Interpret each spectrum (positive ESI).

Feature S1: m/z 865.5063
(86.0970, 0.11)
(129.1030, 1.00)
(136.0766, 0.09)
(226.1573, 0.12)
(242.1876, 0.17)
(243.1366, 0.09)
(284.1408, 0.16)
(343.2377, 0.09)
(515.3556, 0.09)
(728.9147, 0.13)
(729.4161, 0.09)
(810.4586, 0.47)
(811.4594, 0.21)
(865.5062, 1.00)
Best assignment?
Low-mass fragments fit 86.0970 C5H12N+. tR 3.4 min.

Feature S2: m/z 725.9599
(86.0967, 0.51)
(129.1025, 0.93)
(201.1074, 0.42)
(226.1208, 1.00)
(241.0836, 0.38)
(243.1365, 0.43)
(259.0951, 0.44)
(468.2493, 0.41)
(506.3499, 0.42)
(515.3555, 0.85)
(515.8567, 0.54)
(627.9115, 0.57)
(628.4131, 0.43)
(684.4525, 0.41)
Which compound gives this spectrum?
Low-mass fragments fit 86.0967 C5H12N+. Possible markers: 86.0967 (leucine or isoleucine immonium). tR 3.4 min.

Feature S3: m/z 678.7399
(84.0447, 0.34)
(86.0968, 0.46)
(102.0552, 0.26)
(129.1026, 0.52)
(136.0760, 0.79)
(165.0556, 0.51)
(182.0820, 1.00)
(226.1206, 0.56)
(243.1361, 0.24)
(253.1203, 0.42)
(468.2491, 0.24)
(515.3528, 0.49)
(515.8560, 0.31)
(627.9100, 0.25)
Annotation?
Low-mass fragments fit 102.0552 C4H8NO2+, 86.0968 C5H12N+, 84.0447 C4H6NO+. Possible markers: 86.0968 (leucine or isoleucine immonium), 84.0447 (glutamate or glutamine fragment). tR 3.6 min.

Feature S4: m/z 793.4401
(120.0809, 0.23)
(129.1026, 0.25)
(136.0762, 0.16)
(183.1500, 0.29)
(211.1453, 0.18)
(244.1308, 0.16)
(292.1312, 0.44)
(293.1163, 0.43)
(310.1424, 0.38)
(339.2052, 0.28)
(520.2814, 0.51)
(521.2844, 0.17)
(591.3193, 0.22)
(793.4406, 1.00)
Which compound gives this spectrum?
No confident match or formula. tR 3.6 min.

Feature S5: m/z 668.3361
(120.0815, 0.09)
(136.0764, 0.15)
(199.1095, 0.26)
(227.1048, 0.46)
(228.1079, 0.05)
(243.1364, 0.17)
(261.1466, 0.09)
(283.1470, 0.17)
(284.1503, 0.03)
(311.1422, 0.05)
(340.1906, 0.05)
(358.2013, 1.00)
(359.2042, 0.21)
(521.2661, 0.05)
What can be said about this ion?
Tentative formulas, best first: C37H50NO10+, score 0.09. tR 3.6 min.

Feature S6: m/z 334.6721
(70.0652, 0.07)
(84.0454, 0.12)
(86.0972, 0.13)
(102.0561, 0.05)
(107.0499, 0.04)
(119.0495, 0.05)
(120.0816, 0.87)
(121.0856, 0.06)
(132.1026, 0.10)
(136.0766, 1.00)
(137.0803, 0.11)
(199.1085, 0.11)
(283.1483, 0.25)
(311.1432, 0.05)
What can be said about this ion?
Low-mass fragments fit 132.1026 C6H14NO2+, 86.0972 C5H12N+, 84.0454 C4H6NO+, 70.0652 C4H8N+. tR 3.7 min.

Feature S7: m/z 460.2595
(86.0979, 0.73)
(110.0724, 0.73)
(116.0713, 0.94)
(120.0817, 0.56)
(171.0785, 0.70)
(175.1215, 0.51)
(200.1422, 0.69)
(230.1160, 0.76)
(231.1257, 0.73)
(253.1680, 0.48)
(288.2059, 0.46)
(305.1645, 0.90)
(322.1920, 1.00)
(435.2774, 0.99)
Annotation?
Low-mass fragments fit 116.0713 C5H10NO2+. tR 3.7 min.

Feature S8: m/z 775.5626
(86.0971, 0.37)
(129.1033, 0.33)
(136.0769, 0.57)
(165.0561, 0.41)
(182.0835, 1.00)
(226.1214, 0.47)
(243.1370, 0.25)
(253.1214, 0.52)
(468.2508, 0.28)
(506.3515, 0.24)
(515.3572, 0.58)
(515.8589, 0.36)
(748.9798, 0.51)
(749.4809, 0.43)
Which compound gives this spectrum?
Low-mass fragments fit 86.0971 C5H12N+. Possible markers: 86.0971 (leucine or isoleucine immonium). tR 3.7 min.

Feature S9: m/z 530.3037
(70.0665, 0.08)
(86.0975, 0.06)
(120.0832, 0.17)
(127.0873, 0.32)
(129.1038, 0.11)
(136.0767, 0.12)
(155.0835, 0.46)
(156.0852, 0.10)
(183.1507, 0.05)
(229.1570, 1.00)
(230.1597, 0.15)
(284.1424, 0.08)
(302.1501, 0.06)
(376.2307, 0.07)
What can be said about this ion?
Low-mass fragments fit 127.0873 C6H11N2O+, 86.0975 C5H12N+, 70.0665 C4H8N+. tR 3.7 min.

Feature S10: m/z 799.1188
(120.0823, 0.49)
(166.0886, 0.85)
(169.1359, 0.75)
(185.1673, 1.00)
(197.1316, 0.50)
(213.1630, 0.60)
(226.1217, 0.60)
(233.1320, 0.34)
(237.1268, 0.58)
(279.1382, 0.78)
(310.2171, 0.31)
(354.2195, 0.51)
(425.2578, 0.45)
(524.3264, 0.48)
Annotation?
No annotation. tR 3.7 min.

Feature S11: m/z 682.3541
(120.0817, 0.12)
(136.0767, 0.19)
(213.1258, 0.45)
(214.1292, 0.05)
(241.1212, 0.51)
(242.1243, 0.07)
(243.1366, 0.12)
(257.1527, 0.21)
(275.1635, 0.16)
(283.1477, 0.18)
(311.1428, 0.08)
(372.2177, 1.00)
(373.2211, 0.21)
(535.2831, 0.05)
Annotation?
Unknown. tR 3.8 min.

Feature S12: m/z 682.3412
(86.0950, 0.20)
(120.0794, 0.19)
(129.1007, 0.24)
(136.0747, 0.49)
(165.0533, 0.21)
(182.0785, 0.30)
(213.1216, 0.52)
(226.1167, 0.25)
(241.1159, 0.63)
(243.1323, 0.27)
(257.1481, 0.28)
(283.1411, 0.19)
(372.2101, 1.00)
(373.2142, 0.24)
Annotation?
Low-mass fragments fit 86.0950 C5H12N+. Possible markers: 86.0950 (leucine or isoleucine immonium). tR 3.9 min.

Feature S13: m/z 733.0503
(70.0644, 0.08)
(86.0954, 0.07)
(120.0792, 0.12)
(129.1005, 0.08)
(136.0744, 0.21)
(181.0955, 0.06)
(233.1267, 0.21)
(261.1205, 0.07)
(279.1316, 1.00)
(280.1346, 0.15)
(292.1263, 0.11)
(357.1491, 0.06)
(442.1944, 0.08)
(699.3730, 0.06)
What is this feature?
Low-mass fragments fit 86.0954 C5H12N+, 70.0644 C4H8N+. tR 4.0 min.

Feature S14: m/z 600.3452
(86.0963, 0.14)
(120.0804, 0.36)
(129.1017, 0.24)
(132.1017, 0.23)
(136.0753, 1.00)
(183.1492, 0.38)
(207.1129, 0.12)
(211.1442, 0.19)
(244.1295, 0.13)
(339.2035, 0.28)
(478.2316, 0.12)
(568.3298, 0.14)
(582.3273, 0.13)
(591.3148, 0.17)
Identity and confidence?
Low-mass fragments fit 86.0963 C5H12N+. tR 4.1 min.

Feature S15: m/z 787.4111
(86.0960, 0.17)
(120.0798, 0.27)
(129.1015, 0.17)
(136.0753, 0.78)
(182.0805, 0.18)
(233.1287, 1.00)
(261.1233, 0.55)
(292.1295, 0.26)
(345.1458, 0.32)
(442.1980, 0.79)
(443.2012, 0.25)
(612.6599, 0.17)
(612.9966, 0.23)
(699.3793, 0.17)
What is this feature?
Low-mass fragments fit 86.0960 C5H12N+. Possible markers: 86.0960 (leucine or isoleucine immonium). tR 4.1 min.

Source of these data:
Sample origin: Mus musculus
Instrument: impact
Preparation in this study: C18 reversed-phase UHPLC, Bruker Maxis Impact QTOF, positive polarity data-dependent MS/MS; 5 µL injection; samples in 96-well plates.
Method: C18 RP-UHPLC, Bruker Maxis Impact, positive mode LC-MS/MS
Tags: GNPS, Metabolomics, mus musculus
MassIVE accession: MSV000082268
